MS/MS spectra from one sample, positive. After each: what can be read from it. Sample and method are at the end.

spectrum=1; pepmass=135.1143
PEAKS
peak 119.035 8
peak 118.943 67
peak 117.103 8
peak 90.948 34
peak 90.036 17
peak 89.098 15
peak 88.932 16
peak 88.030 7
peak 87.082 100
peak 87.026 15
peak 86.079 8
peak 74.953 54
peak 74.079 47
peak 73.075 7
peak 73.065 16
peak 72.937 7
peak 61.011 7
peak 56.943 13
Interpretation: Fragments with one fitting formula: 73.065 C4H9O+. It comes off at 101 s. Energy setting: 40.

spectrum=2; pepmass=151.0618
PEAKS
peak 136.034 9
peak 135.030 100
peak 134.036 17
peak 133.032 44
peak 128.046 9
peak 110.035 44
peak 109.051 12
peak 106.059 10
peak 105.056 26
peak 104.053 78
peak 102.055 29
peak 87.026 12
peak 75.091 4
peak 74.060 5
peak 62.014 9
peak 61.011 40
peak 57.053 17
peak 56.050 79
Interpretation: Composition C5H12NO2S+; not identified further. Likely class: Carboxylic acids and derivatives. What was isolated is the M+1 isotope of that ion. Estimated probability 0.98. It comes off at 101 s. Energy setting: 40.

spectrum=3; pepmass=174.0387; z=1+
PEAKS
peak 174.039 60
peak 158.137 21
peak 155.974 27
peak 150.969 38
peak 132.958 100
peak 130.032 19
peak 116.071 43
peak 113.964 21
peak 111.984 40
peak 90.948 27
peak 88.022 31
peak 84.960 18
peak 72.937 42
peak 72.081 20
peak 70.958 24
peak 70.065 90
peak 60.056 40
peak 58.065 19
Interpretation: Fragments with one fitting formula: 70.065 C4H8N+. Possible markers: 70.065 (proline immonium). It comes off at 102 s. Energy setting: 40.

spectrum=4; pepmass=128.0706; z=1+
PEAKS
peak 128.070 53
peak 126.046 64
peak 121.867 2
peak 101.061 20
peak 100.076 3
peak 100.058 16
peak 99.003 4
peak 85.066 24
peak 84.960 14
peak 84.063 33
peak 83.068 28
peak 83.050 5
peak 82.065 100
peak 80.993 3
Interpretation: Precursor loses CH2O2 to 82.065. Fragments with one fitting formula: 82.065 C5H8N+. The spectrum may be mixed. It comes off at 102 s. Energy setting: 40.

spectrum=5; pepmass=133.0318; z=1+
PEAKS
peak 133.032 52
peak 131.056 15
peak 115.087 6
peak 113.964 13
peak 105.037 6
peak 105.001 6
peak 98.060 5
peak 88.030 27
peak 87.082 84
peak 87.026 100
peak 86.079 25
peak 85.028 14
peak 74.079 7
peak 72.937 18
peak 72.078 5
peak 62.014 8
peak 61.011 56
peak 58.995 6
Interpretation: Precursor loses CH2O2 to 87.026, CH4S to 85.028. Fragments with one fitting formula: 85.028 C4H5O2+. It comes off at 102 s. Energy setting: 40.

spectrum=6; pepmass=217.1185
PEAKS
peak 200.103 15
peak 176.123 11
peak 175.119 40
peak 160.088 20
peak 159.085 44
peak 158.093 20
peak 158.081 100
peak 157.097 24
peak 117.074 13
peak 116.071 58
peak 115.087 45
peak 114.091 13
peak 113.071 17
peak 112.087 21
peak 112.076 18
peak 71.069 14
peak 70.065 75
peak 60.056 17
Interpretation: Fragments with one fitting formula: 158.093 C6H12N3O2+, 158.081 C7H12NO3+, 157.097 C7H13N2O2+, 116.071 C5H10NO2+, 115.087 C5H11N2O+, 114.091 C6H12NO+, 113.071 C5H9N2O+, 112.087 C5H10N3+, 112.076 C6H10NO+, 70.065 C4H8N+. Possible markers: 70.065 (proline immonium). The spectrum may be mixed. It comes off at 102 s. Energy setting: 40.

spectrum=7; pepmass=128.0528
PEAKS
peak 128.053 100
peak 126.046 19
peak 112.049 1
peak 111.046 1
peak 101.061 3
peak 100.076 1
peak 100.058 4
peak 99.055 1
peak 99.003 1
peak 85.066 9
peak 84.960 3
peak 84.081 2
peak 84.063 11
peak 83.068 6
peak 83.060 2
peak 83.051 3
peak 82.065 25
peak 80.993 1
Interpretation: Precursor loses CO to 100.058, CO2 to 84.063. Fragments with one fitting formula: 82.065 C5H8N+. It comes off at 102 s. Energy setting: 40.

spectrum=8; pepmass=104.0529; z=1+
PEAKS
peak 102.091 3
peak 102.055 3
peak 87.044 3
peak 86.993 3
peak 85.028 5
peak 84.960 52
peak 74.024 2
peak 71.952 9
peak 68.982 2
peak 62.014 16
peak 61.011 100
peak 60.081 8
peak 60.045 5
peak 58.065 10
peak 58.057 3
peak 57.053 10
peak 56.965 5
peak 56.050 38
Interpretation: Precursor loses CH4S to 56.050. Fragments with one fitting formula: 58.065 C3H8N+, 56.050 C3H6N+. It comes off at 103 s. Energy setting: 40.

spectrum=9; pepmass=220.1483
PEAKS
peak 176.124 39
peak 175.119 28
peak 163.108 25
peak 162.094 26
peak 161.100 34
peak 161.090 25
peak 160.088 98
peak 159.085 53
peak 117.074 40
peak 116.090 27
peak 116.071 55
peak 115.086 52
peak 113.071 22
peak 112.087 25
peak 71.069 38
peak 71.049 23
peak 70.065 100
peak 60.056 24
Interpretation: Fragments with one fitting formula: 115.086 C5H11N2O+, 71.049 C4H7O+, 70.065 C4H8N+. Possible markers: 70.065 (proline immonium). It comes off at 103 s. Energy setting: 40.

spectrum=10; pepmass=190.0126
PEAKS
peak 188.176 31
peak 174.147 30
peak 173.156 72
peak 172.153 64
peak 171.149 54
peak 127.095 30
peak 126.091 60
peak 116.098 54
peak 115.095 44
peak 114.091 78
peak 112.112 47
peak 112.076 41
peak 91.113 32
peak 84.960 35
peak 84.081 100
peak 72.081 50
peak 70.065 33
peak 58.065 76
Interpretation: No confident match or formula. It comes off at 103 s. Energy setting: 40.

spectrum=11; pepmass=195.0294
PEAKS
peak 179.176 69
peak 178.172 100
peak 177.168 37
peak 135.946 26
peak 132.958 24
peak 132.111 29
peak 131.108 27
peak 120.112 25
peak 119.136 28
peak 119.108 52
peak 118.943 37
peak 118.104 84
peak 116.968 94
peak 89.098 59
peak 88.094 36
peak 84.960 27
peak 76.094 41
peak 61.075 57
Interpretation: No annotation. It comes off at 103 s. Energy setting: 40.

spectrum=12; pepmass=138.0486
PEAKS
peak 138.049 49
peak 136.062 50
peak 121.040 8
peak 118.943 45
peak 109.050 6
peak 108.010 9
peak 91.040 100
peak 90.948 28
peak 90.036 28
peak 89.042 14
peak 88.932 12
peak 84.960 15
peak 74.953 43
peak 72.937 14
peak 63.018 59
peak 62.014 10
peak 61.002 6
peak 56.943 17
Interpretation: Precursor loses C2H5NO2 to 63.018. It comes off at 103 s. Energy setting: 40.

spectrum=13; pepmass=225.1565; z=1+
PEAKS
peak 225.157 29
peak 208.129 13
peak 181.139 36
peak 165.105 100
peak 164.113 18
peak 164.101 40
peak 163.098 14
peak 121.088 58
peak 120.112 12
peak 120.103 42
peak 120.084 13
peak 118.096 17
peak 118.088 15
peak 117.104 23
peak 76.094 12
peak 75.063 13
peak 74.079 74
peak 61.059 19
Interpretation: Precursor loses NH3 to 208.129. It comes off at 103 s. Energy setting: 40.

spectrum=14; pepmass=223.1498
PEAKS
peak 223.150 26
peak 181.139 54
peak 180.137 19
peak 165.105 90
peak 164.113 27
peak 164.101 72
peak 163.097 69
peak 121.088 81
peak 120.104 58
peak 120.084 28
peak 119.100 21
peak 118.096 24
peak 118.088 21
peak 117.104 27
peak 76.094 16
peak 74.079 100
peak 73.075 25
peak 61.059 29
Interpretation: Precursor loses C2H2O to 181.139. It comes off at 104 s. Energy setting: 40.

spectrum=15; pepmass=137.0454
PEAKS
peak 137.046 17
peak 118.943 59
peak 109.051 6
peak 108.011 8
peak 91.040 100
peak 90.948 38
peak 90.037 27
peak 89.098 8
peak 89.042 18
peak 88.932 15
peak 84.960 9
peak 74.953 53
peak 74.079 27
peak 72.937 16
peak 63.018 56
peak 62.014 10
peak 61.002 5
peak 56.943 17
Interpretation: Precursor loses CH2O2 to 91.040. Fragments with one fitting formula: 109.051 C4H5N4+. The spectrum may be mixed. It comes off at 104 s. Energy setting: 40.

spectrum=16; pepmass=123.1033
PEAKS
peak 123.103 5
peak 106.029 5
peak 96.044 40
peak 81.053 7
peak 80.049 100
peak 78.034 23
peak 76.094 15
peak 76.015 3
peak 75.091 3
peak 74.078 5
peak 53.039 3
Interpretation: Fragments with one fitting formula: 80.049 C5H6N+. It comes off at 104 s. Energy setting: 40.

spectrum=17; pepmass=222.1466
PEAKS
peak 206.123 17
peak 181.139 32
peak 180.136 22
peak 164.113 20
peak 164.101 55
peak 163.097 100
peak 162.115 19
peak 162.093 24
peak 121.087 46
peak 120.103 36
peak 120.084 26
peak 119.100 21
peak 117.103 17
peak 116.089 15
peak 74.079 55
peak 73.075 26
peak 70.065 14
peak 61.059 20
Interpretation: Precursor loses C2H2O to 180.136. Fragments with one fitting formula: 70.065 C4H8N+. It comes off at 104 s. Energy setting: 40.

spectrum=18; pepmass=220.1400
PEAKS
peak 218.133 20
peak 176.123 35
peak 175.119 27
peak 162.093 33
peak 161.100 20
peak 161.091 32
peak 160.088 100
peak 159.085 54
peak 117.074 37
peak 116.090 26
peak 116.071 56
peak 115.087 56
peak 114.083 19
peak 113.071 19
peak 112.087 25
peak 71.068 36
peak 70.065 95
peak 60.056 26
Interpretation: Fragments with one fitting formula: 115.087 C5H11N2O+, 113.071 C5H9N2O+, 112.087 C5H10N3+. The spectrum may be mixed. It comes off at 104 s. Energy setting: 40.

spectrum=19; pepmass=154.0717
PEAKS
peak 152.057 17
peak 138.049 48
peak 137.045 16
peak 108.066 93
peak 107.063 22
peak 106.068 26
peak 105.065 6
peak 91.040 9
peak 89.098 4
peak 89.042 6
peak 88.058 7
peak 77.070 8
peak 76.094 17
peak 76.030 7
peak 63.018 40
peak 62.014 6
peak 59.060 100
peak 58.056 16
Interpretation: Precursor loses NH3 to 137.045, CH2O2 to 108.066, CH4S to 106.068. It comes off at 105 s. Energy setting: 40.

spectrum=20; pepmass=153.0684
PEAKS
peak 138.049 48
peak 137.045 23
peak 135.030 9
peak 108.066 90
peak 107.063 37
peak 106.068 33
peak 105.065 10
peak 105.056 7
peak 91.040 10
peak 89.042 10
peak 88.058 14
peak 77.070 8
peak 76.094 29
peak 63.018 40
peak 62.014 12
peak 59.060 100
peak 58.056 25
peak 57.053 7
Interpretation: Precursor loses CH2O2 to 107.063. The spectrum may be mixed. It comes off at 105 s. Energy setting: 40.

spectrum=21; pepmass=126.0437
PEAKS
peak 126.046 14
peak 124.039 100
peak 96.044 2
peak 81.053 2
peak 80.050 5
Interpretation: Fragments with one fitting formula: 80.050 C5H6N+. It comes off at 105 s. Energy setting: 40.

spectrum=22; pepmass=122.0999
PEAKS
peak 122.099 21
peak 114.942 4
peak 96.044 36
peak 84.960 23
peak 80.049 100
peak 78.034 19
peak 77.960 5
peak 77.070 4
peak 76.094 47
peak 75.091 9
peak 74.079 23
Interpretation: Precursor loses CH2O2 to 76.094. It comes off at 105 s. Energy setting: 40.

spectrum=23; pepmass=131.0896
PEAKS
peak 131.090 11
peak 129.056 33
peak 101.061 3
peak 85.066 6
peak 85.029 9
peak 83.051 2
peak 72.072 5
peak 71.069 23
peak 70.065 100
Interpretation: Unassigned. It comes off at 106 s. Energy setting: 40.

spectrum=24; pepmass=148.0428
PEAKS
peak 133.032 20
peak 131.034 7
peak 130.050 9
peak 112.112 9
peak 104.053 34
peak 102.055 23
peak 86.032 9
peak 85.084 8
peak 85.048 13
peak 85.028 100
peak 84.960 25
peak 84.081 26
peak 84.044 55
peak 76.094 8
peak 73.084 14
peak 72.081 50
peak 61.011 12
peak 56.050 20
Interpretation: Precursor loses CO2 to 104.053. Fragments with one fitting formula: 102.055 C4H8NO2+, 85.028 C4H5O2+, 84.081 C5H10N+, 84.044 C4H6NO+, 72.081 C4H10N+, 56.050 C3H6N+. Possible markers: 84.081 (lysine or pipecolate immonium), 84.044 (glutamate or glutamine fragment). The spectrum may be mixed. It comes off at 106 s. Energy setting: 40.

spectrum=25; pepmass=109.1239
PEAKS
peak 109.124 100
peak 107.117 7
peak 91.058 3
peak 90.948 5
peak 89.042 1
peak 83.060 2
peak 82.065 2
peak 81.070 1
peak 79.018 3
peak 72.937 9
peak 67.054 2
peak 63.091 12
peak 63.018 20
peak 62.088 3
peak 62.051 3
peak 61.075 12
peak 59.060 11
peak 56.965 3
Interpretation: Unknown. It comes off at 107 s. Energy setting: 40.

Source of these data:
Source: Caenorhabditis elegans
Sample metadata: treatment: heat shock; extract: Unfractionated; method: positive mode
Study: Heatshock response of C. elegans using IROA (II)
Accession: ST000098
